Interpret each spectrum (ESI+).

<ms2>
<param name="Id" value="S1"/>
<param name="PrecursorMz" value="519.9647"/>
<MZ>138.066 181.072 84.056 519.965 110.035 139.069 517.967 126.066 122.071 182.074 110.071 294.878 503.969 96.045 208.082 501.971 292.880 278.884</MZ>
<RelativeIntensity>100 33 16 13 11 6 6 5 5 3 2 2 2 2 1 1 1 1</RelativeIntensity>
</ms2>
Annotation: Small ions: 138.066 C6H8N3O+, 126.066 C5H8N3O+, 110.035 C4H4N3O+, 84.056 C3H6N3+. Elutes at 332 s.

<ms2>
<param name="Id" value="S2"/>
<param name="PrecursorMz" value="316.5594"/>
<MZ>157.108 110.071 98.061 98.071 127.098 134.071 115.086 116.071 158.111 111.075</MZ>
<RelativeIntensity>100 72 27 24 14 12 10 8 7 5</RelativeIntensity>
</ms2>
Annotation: Small ions: 116.071 C5H10NO2+, 115.086 C5H11N2O+, 110.071 C5H8N3+, 98.071 C4H8N3+. Elutes at 322 s.

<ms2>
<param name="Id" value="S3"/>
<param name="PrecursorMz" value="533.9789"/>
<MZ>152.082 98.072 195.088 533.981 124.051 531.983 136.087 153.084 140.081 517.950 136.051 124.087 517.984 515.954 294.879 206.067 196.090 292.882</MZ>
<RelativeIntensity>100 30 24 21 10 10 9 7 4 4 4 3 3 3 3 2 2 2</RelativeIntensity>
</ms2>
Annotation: Small ions: 152.082 C7H10N3O+, 136.087 C7H10N3+, 124.051 C5H6N3O+, 98.072 C4H8N3+. Elutes at 337 s.

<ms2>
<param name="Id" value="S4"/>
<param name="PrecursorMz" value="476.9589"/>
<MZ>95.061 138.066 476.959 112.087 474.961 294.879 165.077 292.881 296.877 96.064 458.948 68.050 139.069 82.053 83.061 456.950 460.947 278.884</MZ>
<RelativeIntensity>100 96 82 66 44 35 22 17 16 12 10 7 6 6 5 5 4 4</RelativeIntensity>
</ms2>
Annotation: Small ions: 138.066 C6H8N3O+, 112.087 C5H10N3+, 95.061 C5H7N2+, 68.050 C4H6N+. Elutes at 318 s.

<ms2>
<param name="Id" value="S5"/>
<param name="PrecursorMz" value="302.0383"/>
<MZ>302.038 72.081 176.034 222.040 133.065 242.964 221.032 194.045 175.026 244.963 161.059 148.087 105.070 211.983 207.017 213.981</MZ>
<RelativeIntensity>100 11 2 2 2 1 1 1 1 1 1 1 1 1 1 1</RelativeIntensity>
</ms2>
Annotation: Small ions: 72.081 C4H10N+. Elutes at 334 s.

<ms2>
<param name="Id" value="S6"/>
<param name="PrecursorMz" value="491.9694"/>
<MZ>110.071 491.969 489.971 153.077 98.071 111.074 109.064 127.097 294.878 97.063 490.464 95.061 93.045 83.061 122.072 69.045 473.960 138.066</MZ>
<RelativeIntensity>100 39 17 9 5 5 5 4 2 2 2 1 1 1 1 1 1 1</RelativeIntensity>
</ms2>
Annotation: Small ions: 110.071 C5H8N3+, 98.071 C4H8N3+. Elutes at 332 s.

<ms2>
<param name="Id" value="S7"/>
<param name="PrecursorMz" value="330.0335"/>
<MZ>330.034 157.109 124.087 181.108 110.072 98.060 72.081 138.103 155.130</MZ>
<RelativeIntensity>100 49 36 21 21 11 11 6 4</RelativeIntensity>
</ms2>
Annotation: Small ions: 124.087 C6H10N3+, 110.072 C5H8N3+, 98.060 C5H8NO+, 72.081 C4H10N+. Elutes at 337 s.

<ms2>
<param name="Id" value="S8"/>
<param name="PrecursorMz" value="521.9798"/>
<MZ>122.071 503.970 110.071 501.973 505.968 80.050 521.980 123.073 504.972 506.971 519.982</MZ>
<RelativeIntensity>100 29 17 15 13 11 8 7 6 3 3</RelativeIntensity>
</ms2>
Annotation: Losses from the precursor: H2O to 503.970, HF to 501.973. Small ions: 122.071 C6H8N3+, 110.071 C5H8N3+, 80.050 C5H6N+. Elutes at 323 s.

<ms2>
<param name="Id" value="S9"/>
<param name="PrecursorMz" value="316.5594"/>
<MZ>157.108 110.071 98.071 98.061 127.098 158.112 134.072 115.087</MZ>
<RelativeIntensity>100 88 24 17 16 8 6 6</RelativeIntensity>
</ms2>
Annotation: Small ions: 115.087 C5H11N2O+, 110.071 C5H8N3+, 98.071 C4H8N3+. Elutes at 324 s.

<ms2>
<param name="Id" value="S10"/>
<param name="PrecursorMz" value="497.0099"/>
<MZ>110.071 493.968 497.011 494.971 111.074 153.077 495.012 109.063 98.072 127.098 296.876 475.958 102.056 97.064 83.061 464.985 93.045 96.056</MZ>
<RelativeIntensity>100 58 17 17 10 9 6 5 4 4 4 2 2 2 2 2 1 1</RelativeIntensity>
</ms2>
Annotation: Small ions: 153.077 C6H9N4O+, 110.071 C5H8N3+. Elutes at 336 s.

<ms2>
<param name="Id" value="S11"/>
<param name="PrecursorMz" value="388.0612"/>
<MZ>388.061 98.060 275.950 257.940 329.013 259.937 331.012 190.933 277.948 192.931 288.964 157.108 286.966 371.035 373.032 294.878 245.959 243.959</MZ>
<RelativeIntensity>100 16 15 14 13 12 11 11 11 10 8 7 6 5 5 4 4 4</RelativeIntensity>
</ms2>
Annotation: Reads as inorganic or metal-containing ion. Elutes at 333 s.

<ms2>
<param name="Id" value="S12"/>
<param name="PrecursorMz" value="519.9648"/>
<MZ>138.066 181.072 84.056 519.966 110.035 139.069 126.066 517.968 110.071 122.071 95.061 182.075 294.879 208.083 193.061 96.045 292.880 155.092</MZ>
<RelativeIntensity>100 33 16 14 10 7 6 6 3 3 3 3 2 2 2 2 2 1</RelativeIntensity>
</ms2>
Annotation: Small ions: 138.066 C6H8N3O+, 126.066 C5H8N3O+, 110.035 C4H4N3O+. Elutes at 336 s.

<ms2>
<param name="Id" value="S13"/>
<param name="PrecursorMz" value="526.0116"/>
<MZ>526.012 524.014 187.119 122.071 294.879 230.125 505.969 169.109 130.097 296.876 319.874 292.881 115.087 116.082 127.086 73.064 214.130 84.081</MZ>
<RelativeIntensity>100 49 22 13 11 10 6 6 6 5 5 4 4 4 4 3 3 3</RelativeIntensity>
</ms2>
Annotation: Small ions: 169.109 C7H13N4O+, 130.097 C5H12N3O+, 122.071 C6H8N3+, 116.082 C4H10N3O+, 115.087 C5H11N2O+, 84.081 C5H10N+. Elutes at 330 s.

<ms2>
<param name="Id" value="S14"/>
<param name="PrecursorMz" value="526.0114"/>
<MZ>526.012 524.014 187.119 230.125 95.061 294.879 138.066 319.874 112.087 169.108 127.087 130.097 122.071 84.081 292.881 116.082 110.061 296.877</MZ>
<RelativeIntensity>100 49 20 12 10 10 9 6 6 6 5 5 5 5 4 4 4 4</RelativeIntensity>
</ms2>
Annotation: Small ions: 169.108 C7H13N4O+, 138.066 C6H8N3O+, 130.097 C5H12N3O+, 127.087 C6H11N2O+, 122.071 C6H8N3+, 112.087 C5H10N3+, 110.061 C6H8NO+, 95.061 C5H7N2+, 84.081 C5H10N+. Elutes at 334 s.

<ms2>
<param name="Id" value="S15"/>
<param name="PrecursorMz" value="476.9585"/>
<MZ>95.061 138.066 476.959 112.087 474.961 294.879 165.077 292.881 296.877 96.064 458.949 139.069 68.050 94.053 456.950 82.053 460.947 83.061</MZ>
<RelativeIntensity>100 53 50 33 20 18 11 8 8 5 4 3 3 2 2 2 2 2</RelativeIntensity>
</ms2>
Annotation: Small ions: 138.066 C6H8N3O+, 112.087 C5H10N3+, 95.061 C5H7N2+. Elutes at 315 s.

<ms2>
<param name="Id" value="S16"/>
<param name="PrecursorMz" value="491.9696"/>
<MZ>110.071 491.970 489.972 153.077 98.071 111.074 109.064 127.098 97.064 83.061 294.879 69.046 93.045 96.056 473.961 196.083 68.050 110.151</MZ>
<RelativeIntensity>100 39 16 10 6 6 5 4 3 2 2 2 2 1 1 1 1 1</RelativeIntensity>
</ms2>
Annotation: Small ions: 110.071 C5H8N3+, 98.071 C4H8N3+. Elutes at 335 s.

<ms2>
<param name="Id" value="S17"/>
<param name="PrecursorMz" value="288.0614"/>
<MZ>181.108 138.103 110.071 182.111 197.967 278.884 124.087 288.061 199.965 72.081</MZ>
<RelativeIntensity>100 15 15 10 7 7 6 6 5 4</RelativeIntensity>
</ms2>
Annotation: No annotation. Elutes at 317 s.

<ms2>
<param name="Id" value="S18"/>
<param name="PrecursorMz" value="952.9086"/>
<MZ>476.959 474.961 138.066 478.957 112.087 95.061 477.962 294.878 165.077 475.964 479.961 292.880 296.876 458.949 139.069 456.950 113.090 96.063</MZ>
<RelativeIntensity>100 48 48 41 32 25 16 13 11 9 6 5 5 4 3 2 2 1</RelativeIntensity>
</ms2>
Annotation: The ion at 476.959 would be the monomer if this is a proton-bound dimer. Small ions: 138.066 C6H8N3O+, 112.087 C5H10N3+, 95.061 C5H7N2+. Elutes at 320 s.

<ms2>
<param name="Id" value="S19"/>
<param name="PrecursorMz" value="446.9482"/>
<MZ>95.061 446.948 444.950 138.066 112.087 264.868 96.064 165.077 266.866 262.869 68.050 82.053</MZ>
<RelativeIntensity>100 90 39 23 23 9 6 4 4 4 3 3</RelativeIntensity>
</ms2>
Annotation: Small ions: 138.066 C6H8N3O+, 112.087 C5H10N3+, 95.061 C5H7N2+. Elutes at 333 s.

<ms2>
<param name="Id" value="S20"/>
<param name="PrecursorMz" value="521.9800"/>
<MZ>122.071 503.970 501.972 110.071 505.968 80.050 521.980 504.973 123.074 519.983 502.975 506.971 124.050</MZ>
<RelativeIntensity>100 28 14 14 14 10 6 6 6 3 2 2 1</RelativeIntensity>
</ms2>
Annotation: Losses from the precursor: H2O to 503.970. Small ions: 122.071 C6H8N3+, 110.071 C5H8N3+, 80.050 C5H6N+. Elutes at 324 s.

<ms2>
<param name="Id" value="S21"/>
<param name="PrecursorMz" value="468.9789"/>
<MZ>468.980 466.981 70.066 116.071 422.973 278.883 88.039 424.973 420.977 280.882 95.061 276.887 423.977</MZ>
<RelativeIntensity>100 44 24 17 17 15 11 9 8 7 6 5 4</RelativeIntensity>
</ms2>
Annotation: Reads as inorganic or metal-containing ion. Elutes at 327 s.

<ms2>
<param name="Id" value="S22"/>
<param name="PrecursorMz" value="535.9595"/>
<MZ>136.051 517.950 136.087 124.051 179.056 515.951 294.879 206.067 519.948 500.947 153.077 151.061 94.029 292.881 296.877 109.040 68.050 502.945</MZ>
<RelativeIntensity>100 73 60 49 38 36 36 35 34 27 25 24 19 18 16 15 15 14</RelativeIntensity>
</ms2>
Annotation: Losses from the precursor: H2O to 517.950. Small ions: 153.077 C6H9N4O+, 136.087 C7H10N3+, 124.051 C5H6N3O+, 109.040 C5H5N2O+, 94.029 C5H4NO+, 68.050 C4H6N+. Elutes at 330 s.

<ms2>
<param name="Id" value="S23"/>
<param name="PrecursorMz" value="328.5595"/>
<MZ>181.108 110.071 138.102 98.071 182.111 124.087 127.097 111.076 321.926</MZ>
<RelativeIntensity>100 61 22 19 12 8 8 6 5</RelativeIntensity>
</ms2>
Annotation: Small ions: 127.097 C5H11N4+, 124.087 C6H10N3+, 110.071 C5H8N3+, 98.071 C4H8N3+. Elutes at 331 s.

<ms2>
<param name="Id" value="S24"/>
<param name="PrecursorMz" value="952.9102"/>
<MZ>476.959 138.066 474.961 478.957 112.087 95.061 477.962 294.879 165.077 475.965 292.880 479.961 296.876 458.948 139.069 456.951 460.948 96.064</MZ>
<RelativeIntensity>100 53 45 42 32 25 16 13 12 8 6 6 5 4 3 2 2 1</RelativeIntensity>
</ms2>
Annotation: The ion at 476.959 would be the monomer if this is a proton-bound dimer. Small ions: 138.066 C6H8N3O+, 112.087 C5H10N3+, 95.061 C5H7N2+. Elutes at 319 s.

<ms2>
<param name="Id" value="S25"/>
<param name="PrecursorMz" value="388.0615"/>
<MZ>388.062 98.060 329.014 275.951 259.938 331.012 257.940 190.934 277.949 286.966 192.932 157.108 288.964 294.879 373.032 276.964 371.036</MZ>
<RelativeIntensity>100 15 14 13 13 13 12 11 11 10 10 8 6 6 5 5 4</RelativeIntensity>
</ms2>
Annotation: Reads as inorganic or metal-containing ion. Elutes at 334 s.

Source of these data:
Source: Aplysina (sponge)
Material: frozen sponge tissue
Setting: Florida Keys
Method: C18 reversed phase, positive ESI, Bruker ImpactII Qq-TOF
Extract: dichloromethane-methanol (1:1)
Project: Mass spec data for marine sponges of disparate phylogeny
